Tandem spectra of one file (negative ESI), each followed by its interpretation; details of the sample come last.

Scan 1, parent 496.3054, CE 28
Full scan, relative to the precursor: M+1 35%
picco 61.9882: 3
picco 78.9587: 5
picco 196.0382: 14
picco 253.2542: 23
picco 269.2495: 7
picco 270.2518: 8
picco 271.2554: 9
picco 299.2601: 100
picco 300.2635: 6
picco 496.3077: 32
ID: A weak lead: LPE 18:0;O, C23H48NO8P, [M-H]-. Eluted at 5.7 min.
Peak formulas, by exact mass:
- 78.9587 = O3P-
- 196.0382 = C5H11NO5P-
- 253.2542 = C17H33O-
- 269.2495 = C17H33O2-
- 299.2601 = C18H35O3- (loss of C5H12NO5P)
- 496.3077 = C23H47NO8P- (precursor)

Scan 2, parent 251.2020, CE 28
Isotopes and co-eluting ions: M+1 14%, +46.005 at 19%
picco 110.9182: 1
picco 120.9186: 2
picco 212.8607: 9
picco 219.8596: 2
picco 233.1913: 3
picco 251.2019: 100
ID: Tentative composition C16H27O2-. Eluted at 5.7 min.

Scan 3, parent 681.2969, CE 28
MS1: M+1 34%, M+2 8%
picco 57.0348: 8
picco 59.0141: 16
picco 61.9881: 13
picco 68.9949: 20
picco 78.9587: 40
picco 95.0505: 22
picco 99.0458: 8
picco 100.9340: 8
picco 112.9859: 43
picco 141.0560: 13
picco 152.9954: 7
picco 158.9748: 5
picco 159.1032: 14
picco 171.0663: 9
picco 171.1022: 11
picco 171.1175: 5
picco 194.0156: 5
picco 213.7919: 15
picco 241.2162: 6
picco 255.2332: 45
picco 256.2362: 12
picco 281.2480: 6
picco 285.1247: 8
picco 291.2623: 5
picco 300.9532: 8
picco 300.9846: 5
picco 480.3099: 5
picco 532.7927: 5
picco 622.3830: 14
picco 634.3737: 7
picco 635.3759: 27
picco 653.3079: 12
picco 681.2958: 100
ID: Fragments with one fitting formula: 171.1175 C13H15-, 159.1032 C8H15O3-, 141.0560 C7H9O3-, 99.0458 C5H7O2-, 95.0505 C6H7O-, 59.0141 C2H3O2-, 57.0348 C3H5O-. Eluted at 5.7 min.

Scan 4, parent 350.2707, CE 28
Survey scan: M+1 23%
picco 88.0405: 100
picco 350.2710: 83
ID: A weak lead: FA 18:2 amide of alanine, C21H37NO3, [M-H]-. Eluted at 5.5 min.
Peak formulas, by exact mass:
- 88.0405 = C3H6NO2-
- 350.2710 = C21H36NO3- (precursor)

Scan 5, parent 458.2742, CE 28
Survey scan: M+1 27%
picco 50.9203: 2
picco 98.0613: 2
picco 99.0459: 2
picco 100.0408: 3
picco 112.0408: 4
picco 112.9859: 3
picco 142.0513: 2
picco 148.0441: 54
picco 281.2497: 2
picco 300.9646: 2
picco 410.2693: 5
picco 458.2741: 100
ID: Likely formula C27H41NO3S ([M-H]-, ion C27H40NO3S-). Likely class: Carboxylic acids and derivatives. Eluted at 5.5 min.
Peak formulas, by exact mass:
- 100.0408 = C4H6NO2-
- 112.0408 = C5H6NO2-
- 148.0441 = C5H10NO2S-
- 410.2693 = C26H36NO3- (loss of CH4S)
- 458.2741 = C27H40NO3S- (precursor)

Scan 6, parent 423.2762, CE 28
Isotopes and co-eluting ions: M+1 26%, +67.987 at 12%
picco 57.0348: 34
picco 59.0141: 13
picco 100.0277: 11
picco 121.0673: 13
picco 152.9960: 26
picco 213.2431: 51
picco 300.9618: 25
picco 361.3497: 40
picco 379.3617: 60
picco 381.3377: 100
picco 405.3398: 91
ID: Fragments with one fitting formula: 59.0141 C2H3O2-, 57.0348 C3H5O-. Eluted at 5.7 min.

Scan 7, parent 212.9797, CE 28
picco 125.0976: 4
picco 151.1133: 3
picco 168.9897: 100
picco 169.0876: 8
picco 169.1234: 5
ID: Likely PFBA, O=C(O)C(F)(F)C(F)(F)C(F)(F)F or a close isomer (C4HF7O2, [M-H]-). The spectrum may be mixed. Eluted at 5.7 min.
Peak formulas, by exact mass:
- 168.9897 = C3F7- (loss of CO2)
Possible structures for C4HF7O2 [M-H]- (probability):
- PFBA, O=C(O)C(F)(F)C(F)(F)C(F)(F)F: 0.49
- none of these: 0.51

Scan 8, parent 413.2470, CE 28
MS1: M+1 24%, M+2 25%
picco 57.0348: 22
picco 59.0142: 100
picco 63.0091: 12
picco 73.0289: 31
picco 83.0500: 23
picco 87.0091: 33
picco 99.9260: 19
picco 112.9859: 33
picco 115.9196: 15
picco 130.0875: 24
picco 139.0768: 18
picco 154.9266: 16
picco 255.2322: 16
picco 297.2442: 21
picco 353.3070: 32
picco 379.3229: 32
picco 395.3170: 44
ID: Fragments with one fitting formula: 130.0875 C6H12NO2-, 87.0091 C3H3O3-, 59.0142 C2H3O2-, 57.0348 C3H5O-. Eluted at 5.7 min.

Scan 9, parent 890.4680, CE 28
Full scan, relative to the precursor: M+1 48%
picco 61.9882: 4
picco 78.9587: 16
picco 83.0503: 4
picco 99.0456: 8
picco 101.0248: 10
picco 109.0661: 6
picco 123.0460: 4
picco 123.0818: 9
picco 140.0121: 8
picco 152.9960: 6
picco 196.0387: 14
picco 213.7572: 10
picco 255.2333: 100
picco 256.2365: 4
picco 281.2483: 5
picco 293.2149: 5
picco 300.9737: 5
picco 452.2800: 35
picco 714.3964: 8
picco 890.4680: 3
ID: Fragments with one fitting formula: 123.0818 C8H11O-, 109.0661 C7H9O-, 101.0248 C4H5O3-, 99.0456 C5H7O2-. Eluted at 5.7 min.

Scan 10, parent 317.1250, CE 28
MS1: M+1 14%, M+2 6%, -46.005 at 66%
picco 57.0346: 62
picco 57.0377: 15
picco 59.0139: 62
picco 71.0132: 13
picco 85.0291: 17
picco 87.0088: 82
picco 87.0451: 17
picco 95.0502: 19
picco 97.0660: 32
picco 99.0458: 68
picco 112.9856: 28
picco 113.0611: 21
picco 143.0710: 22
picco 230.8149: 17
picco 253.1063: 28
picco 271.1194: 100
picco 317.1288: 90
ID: Neutral losses: CH2O2 to 271.1194. Formula candidates: C14H21O8- (score 0.87, explains 76%); C15H17N4O4- (score 0.10, explains 86%). If C14H21O8-: main product ions: 271.1194 C13H19O6-, 143.0710 C7H11O3-, 113.0611 C6H9O2-, 99.0458 C5H7O2-, 97.0660 C6H9O-, 95.0502 C6H7O-, 87.0451 C4H7O2-, 87.0088 C3H3O3-, 85.0291 C4H5O2-, 71.0132 C3H3O2-, 59.0139 C2H3O2-, 57.0346 C3H5O-. Eluted at 5.7 min.

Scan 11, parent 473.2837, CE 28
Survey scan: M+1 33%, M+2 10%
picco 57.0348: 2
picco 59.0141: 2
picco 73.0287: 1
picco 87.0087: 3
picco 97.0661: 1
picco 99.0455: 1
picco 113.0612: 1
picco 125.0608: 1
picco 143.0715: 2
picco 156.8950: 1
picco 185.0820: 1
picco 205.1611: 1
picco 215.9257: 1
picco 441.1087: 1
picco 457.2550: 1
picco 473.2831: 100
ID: Fragments with one fitting formula: 143.0715 C7H11O3-, 125.0608 C7H9O2-, 113.0612 C6H9O2-, 99.0455 C5H7O2-, 97.0661 C6H9O-, 87.0087 C3H3O3-, 59.0141 C2H3O2-, 57.0348 C3H5O-. Eluted at 5.7 min.

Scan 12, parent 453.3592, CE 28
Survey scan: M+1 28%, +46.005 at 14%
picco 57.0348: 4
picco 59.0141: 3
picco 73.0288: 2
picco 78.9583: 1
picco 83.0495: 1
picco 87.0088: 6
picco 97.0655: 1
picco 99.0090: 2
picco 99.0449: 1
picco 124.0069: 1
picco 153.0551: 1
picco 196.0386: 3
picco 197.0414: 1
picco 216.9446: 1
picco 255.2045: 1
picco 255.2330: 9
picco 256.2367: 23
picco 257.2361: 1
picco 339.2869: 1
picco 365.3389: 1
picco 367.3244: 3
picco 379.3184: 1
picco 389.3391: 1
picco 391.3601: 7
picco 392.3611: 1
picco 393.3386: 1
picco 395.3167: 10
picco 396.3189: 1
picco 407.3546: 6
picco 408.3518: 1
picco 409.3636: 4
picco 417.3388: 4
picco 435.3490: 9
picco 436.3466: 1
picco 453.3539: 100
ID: Neutral losses: H2O to 435.3490, 2 H2O to 417.3388, CH2O2 to 407.3546. Fragments with one fitting formula: 99.0090 C4H3O3-, 87.0088 C3H3O3-, 59.0141 C2H3O2-, 57.0348 C3H5O-. Eluted at 5.7 min.

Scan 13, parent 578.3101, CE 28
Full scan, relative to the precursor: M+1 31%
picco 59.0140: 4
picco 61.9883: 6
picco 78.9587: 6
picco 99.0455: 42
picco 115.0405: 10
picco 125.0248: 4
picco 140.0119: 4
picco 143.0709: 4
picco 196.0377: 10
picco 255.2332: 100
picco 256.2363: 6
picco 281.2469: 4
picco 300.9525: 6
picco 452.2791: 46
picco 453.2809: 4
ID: A weak lead: PE 22:2;O2, C27H50NO10P, [M-H]-. Eluted at 5.7 min.
Peak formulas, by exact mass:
- 59.0140 = C2H3O2-
- 78.9587 = O3P-
- 99.0455 = C5H7O2-
- 115.0405 = C5H7O3-
- 140.0119 = C2H7NO4P-
- 196.0377 = C5H11NO5P-
- 255.2332 = C16H31O2-
- 452.2791 = C21H43NO7P- (loss of C6H6O3)

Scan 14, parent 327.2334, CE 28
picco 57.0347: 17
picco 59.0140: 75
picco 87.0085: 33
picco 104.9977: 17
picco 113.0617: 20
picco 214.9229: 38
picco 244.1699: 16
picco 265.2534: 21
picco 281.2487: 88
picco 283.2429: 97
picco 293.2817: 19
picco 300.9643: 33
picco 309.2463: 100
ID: Tentative composition C22H31O2-. The spectrum may be mixed. Eluted at 5.6 min.

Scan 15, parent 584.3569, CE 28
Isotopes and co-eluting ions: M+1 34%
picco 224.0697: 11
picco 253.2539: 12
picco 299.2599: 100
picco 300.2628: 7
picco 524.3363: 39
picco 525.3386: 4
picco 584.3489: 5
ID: A weak lead: LPC 18:0;O, C26H54NO8P, [M+HCOO]-. Eluted at 5.6 min.
Peak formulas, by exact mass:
- 224.0697 = C7H15NO5P-
- 253.2539 = C17H33O-
- 299.2599 = C18H35O3-
- 524.3363 = C25H51NO8P- (loss of C2H4O2)

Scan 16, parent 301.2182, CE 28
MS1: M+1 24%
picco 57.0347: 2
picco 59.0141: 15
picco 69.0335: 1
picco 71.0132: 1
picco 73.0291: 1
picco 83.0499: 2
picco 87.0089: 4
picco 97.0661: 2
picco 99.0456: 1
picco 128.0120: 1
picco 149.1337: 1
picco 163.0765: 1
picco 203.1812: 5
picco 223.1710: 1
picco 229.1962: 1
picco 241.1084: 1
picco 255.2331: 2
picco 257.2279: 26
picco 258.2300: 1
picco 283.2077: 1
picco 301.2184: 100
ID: Probably FA 20:5, C20H30O2, as [M-H]-. Eluted at 5.7 min.
Peak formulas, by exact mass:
- 57.0347 = C3H5O-
- 59.0141 = C2H3O2-
- 83.0499 = C5H7O-
- 97.0661 = C6H9O-
- 99.0456 = C5H7O2-
- 149.1337 = C11H17- (loss of C9H12O2)
- 203.1812 = C15H23- (loss of C5H6O2)
- 223.1710 = C14H23O2- (loss of C6H6)
- 229.1962 = C17H25- (loss of C3H4O2)
- 257.2279 = C19H29- (loss of CO2)
- 283.2077 = C20H27O- (loss of H2O)
- 301.2184 = C20H29O2- (precursor)

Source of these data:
Source: Mus musculus
Mass spectrometer: Thermo Q Exactive HF hybrid Orbitrap
Study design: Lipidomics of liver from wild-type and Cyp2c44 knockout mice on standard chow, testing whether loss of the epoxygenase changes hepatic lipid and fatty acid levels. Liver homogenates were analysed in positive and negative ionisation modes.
Medium: standard chow diet
Material: liver
Title: Untargeted lipidomics of WT and Cyp2c44(-/-) mice liver.
Repository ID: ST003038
